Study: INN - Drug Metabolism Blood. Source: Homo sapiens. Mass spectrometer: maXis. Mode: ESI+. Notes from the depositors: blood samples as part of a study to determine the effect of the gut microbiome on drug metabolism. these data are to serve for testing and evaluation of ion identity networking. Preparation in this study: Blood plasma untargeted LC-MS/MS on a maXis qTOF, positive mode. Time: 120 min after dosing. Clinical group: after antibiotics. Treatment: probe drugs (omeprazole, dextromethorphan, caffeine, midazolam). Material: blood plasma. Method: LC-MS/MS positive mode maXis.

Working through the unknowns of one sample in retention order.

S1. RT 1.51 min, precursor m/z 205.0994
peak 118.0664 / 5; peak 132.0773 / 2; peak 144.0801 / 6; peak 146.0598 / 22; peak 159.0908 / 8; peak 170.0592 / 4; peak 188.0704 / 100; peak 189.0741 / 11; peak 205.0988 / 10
Likely Tryptophan, NC(Cc1c[nH]c2ccccc12)C(=O)O (C11H12N2O2, [M+H]+). Likely class: Indoles and derivatives. Estimated probability 0.84.
Possible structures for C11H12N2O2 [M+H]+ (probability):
- 0.84 Tryptophan, NC(Cc1c[nH]c2ccccc12)C(=O)O
- 0.16 not listed
Peak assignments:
- 205.0988: C11H13N2O2+ (precursor)
- 188.0704: C11H10NO2+ (loss of NH3)
- 159.0908: C10H11N2+ tryptophan immonium
- 146.0598: C9H8NO+ (loss of C2H5NO)
- 144.0801: C10H10N+ (loss of CH3NO2)
- 118.0664: C8H8N+ (loss of C3H5NO2)

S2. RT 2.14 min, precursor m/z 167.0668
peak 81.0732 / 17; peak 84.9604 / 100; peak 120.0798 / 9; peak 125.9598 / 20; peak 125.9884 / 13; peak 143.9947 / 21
Reads as inorganic or metal-containing ion. Estimated probability 0.80.

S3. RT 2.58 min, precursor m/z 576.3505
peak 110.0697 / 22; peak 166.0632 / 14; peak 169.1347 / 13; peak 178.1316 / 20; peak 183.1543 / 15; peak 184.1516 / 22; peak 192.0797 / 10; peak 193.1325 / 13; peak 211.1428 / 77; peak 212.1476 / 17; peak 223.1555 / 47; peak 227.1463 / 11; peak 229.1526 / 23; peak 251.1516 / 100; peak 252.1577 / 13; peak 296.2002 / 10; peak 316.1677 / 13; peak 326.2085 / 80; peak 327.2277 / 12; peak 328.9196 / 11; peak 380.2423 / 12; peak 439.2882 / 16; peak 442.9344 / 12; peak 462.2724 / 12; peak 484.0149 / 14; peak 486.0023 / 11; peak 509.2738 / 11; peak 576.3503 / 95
Best ion formula, uncertain: C28H46N7O6+. Estimated probability 0.58.
Possible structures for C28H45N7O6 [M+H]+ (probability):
- 0.16 CC(C)CC(NC(=O)C1CCCN1C(=O)C(CC(C)C)NC(=O)C(N)Cc1cnc[nH]1)C(=O)N1CCCC1C(=O)O
- 0.07 CC(C)CC(N)C(=O)NC(Cc1cnc[nH]1)C(=O)N1CCCC1C(=O)NC(CC(C)C)C(=O)N1CCCC1C(=O)O (in silico)
- 0.03 CCC(C)C(NC(=O)C1CCCN1C(=O)C(NC(=O)C(N)Cc1cnc[nH]1)C(C)CC)C(=O)N1CCCC1C(=O)O (in silico)
- 0.74 not listed
Peak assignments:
- 576.3503: C28H46N7O6+ (precursor)
- 462.2724: C23H36N5O5+
- 439.2882: C22H39N4O5+
- 229.1526: C11H21N2O3+
- 211.1428: C11H19N2O2+
- 193.1325: C11H17N2O+
- 192.0797: C14H10N+
- 169.1347: C9H17N2O+
- 166.0632: C12H8N+
- 110.0697: C5H8N3+

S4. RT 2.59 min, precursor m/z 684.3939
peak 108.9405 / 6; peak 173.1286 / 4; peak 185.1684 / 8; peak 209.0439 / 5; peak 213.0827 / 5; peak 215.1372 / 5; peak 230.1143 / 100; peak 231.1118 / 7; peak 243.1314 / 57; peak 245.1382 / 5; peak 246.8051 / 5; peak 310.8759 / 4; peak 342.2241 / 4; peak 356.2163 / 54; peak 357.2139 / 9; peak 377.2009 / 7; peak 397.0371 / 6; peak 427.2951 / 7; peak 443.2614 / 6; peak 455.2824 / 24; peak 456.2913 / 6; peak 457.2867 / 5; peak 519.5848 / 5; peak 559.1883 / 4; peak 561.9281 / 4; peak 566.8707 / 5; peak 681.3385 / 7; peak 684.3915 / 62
Ion C31H54N7O10+, likely [M+H]+ of C31H53N7O10; structure open. Likely class: Carboxylic acids and derivatives. Estimated probability 0.89.
Peak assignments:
- 684.3915: C31H54N7O10+ (precursor)
- 231.1118: C13H15N2O2+
- 213.0827: C4H13N4O6+
- 173.1286: C8H17N2O2+

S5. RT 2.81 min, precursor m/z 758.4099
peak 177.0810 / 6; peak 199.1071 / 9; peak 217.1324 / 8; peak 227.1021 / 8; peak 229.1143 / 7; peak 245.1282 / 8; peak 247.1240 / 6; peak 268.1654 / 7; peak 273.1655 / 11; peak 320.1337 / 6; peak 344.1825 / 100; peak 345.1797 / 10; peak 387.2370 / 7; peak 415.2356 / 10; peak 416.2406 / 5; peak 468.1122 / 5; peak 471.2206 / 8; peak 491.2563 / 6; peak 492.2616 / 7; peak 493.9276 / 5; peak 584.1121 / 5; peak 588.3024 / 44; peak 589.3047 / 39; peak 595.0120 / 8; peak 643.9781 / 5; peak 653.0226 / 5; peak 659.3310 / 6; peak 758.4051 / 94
Ion C37H56N7O10+, likely [M+H]+ of C37H55N7O10; structure open. Likely class: Carboxylic acids and derivatives. Estimated probability 0.84.
Possible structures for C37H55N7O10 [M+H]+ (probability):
- 0.22 CC(NC(=O)C(N)C(C)C)C(=O)N1CCCC1C(=O)NC(Cc1ccccc1)C(=O)N1CCCC1C(=O)NC(CCC(=O)O)C(=O)NC(C(=O)O)C(C)C (in silico)
- 0.78 not listed
Peak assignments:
- 758.4051: C37H56N7O10+ (precursor)
- 468.1122: C16H18N7O10+
- 268.1654: C13H22N3O3+
- 247.1240: C17H15N2+
- 245.1282: C14H17N2O2+
- 229.1143: C5H17N4O6+
- 217.1324: C13H17N2O+
- 199.1071: C9H15N2O3+

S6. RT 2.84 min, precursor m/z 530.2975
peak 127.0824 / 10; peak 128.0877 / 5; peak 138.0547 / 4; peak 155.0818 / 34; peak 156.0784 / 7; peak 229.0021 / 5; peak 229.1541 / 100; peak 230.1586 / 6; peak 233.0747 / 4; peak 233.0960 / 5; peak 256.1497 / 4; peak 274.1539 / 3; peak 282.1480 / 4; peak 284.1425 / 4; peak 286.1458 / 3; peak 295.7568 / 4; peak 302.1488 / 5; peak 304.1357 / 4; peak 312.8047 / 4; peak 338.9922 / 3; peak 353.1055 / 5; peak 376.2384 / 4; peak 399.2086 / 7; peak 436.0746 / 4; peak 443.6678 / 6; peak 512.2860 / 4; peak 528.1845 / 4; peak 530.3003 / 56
Best ion formula, uncertain: C27H40N5O6+. Estimated probability 0.53.
Possible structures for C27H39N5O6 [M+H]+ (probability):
- 0.12 CCC(C)C(NC(=O)C1CCCN1C(=O)C(Cc1ccccc1)NC(=O)C1CCCN1C(=O)CN)C(=O)O
- 0.05 CC=C(NC(=O)C(C)N)C(=O)NC(Cc1ccccc1)C(=O)N1CCCC1C(=O)NC(CC(C)C)C(=O)O (in silico)
- 0.03 CC(C)CC(NC(=O)C1CCCN1C(=O)C(Cc1ccccc1)NC(=O)C1CCCN1C(=O)CN)C(=O)O
- 0.80 not listed
Peak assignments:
- 530.3003: C27H40N5O6+ (precursor)
- 399.2086: C26H27N2O2+
- 284.1425: C21H18N+
- 256.1497: C8H22N3O6+
- 233.0960: C17H13O+
- 229.1541: C11H21N2O3+
- 155.0818: C7H11N2O2+

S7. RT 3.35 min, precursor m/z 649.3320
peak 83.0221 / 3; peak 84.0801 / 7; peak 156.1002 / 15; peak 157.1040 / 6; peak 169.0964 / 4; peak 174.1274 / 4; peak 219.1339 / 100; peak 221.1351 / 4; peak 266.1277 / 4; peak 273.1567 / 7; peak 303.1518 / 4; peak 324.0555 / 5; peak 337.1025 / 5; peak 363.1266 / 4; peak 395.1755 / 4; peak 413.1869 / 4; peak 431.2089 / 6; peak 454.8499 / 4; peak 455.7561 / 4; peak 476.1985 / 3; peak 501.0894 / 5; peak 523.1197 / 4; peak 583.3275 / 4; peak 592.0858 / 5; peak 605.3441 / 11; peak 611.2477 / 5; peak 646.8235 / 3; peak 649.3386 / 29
Precursor loses CO2 to 605.3441. Fragments with one fitting formula: 84.0801 C5H10N+. No formula scored well. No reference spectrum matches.

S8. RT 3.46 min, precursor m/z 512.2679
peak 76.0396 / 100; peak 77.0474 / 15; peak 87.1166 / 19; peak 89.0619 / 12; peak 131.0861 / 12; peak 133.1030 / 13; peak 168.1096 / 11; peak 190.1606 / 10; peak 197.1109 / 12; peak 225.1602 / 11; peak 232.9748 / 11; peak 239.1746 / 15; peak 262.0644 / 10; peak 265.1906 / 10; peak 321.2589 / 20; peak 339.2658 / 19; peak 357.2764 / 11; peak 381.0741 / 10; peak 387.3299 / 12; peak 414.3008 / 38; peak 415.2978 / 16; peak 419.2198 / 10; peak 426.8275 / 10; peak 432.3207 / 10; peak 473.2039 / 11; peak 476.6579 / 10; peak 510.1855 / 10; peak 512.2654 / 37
Best ion formula, uncertain: C26H42NO7S+. Estimated probability 0.55.
Possible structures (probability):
- 0.12 CC(CCC(=O)NCC(=O)O)C1CCC2C3C(O)CC4CC(OS(=O)(=O)O)CCC4(C)C3CCC12C as [M+H-H2O]+
- 0.08 CC(CCC(=O)NCC(=O)O)C1CCC2C3CC=C4CC(OS(=O)(=O)O)CCC4(C)C3CCC12C as [M+H]+
- 0.80 not listed
Peak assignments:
- 512.2654: C26H42NO7S+ (precursor)
- 419.2198: C24H35O4S+ (loss of C2H7NO3)
- 414.3008: C26H40NO3+ (loss of H2O4S)
- 357.2764: C24H37O2+
- 339.2658: C24H35O+
- 232.9748: C7H5O7S+
- 133.1030: C7H17S+
- 131.0861: C10H11+
- 87.1166: C6H15+
- 76.0396: C2H6NO2+

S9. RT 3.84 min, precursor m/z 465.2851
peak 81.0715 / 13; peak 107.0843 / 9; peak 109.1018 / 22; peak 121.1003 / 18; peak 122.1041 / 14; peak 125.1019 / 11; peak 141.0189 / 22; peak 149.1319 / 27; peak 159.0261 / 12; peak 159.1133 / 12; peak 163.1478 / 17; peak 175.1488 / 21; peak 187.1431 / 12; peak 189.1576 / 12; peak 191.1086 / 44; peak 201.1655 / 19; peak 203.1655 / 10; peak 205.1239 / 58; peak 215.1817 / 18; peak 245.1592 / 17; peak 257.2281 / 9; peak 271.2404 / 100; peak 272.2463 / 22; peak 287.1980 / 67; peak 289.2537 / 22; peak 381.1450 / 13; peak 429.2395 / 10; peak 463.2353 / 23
Best ion formula, uncertain: C26H41O7+. Estimated probability 0.57.
Peak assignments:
- 289.2537: C20H33O+
- 287.1980: C19H27O2+
- 271.2404: C20H31+
- 257.2281: C19H29+
- 205.1239: C13H17O2+
- 203.1655: C11H23O3+
- 201.1655: C15H21+
- 175.1488: C13H19+
- 163.1478: C12H19+
- 149.1319: C11H17+
- 141.0189: C6H5O4+
- 121.1003: C9H13+
- 109.1018: C8H13+
- 107.0843: C8H11+
- 81.0715: C6H9+

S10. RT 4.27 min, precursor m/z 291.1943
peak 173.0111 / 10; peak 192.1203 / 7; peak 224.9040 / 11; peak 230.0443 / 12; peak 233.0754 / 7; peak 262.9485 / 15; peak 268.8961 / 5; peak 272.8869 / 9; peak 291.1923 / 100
Best ion formula, uncertain: C16H28NaO3+. Another ion of the same compound would help confirm this.

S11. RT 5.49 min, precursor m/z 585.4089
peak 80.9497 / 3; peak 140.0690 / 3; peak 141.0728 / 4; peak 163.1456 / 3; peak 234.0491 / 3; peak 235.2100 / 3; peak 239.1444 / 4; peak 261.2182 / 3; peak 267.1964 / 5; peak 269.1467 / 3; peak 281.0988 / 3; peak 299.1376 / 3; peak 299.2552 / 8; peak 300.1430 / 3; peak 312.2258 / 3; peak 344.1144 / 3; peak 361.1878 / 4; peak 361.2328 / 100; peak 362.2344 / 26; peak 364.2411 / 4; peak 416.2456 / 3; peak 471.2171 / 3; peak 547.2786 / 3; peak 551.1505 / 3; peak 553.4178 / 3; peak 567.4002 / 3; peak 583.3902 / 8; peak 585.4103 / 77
Candidate ion formulas, none certain: C35H57N2O3S+ (86% of fragment height). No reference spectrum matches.

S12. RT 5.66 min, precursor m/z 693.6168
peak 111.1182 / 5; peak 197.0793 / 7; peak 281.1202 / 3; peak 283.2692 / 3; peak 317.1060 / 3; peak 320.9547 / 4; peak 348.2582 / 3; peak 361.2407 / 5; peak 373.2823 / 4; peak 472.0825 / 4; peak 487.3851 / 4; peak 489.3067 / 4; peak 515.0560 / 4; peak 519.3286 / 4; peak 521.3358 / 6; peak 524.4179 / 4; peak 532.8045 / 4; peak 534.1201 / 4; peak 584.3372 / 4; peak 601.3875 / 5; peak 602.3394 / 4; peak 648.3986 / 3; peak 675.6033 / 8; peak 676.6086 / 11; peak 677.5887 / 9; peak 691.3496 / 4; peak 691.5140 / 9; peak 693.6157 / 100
Precursor loses H2O to 675.6033. Fragments with one fitting formula: 111.1182 C8H15+. No formula scored well. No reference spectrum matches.

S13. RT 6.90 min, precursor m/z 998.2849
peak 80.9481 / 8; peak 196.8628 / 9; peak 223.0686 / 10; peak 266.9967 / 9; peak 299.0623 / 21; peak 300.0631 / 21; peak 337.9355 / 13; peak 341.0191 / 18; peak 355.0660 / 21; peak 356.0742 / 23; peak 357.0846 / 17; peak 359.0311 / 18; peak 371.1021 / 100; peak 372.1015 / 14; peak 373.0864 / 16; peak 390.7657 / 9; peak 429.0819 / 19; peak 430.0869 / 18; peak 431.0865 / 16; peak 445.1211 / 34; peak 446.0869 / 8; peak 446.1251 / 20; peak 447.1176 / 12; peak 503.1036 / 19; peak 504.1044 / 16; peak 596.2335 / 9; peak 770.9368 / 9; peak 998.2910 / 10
Reads as siloxane background ion. This scan alone may not settle the call. Estimated probability 0.92.

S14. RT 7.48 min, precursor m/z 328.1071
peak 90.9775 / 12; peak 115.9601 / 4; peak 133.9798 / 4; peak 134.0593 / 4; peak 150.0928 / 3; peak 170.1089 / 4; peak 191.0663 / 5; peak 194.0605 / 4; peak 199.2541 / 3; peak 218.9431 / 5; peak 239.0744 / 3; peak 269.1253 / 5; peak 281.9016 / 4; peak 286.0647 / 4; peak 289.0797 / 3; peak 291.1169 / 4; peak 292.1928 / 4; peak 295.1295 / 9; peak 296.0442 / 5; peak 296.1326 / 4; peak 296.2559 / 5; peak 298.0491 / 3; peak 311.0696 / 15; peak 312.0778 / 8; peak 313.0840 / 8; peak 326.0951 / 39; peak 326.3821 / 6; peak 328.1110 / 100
Candidate ion formulas, none certain: C15H17F3N3S+ (63% of fragment height). The first would be C15H16F3N3S as [M+H]+. Under C15H17F3N3S+: main product ions: 312.0778 C14H13F3N3S+, 286.0647 C12H11F3N3S+, 269.1253 C14H16F3N2+, 191.0663 C12H9F2+, 170.1089 C8H13FN3+. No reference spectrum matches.

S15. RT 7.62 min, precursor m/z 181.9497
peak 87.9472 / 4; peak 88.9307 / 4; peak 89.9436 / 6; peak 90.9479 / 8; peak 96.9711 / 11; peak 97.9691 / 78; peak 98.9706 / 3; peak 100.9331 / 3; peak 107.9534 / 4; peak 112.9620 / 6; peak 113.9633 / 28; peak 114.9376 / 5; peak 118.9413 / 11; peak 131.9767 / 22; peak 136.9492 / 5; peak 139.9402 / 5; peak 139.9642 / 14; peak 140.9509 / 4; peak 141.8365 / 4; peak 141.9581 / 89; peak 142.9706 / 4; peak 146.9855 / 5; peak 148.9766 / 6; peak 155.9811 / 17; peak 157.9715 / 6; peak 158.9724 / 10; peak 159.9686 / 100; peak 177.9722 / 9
Reads as inorganic or metal-containing ion. Estimated probability 0.80.
